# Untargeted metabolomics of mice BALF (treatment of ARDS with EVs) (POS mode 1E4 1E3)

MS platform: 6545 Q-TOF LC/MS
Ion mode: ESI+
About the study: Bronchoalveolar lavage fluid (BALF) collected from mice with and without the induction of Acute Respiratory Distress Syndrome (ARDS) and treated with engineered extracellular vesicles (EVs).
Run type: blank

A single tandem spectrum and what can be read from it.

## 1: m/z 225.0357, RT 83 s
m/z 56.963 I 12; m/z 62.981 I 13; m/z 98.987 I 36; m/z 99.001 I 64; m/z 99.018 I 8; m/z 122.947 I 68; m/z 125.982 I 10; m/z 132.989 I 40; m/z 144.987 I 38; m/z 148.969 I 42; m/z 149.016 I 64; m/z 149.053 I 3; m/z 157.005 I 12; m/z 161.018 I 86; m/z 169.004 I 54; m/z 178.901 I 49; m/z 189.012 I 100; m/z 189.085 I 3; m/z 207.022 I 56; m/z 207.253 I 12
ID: Losses from the precursor: CH2O2 + H2O to 161.018, C6H10O5 to 62.981.
